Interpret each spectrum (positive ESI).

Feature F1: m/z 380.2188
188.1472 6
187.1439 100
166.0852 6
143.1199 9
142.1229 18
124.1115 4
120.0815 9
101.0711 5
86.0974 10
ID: C19H30N3O5+; most likely C19H29N3O5 as [M+H]+. No structure assigned. Likely class: Polypeptides. Retention time: 219 s.
Candidates for C19H29N3O5 [M+H]+, with the chance of each: Thr-Leu-Phe, CC(C)CC(NC(=O)C(N)C(C)O)C(=O)NC(Cc1ccccc1)C(=O)O: 12% | Thr-Ile-Phe, CCC(C)C(NC(=O)C(N)C(C)O)C(=O)NC(Cc1ccccc1)C(=O)O: 11% | not listed: 77%
Peak assignments: m/z 187.1439 C9H19N2O2+ | m/z 142.1229 C8H16NO+ | m/z 124.1115 C8H14N+ | m/z 120.0815 C8H10N+ | m/z 101.0711 C4H9N2O+ | m/z 86.0974 C5H12N+

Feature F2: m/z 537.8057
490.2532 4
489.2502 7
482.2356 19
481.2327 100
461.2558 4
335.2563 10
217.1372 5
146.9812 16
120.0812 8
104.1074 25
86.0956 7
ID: Fragments with one fitting formula: 120.0812 C8H10N+, 104.1074 C5H14NO+. Possible markers: 104.1074 (choline). Retention time: 391 s.

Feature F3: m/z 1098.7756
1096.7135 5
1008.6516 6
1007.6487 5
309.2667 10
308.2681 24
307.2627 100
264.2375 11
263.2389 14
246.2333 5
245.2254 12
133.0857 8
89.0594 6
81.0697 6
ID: Fragments with one fitting formula: 133.0857 C6H13O3+, 89.0594 C4H9O2+, 81.0697 C6H9+. Retention time: 757 s.

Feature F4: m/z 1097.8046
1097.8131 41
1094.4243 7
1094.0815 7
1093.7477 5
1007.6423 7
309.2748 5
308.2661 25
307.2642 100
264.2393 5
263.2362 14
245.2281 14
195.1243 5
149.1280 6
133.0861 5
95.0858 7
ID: Fragments with one fitting formula: 149.1280 C6H17N2O2+, 95.0858 C7H11+. Retention time: 787 s.

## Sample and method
Source given for the study: food metagenome
Mass spectrometer: maXis
Method: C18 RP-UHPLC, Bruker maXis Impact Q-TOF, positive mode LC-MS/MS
Extract: ethanol
Material: food and beverage
Dataset: Global Foodomics dataset 3500
Keywords: food
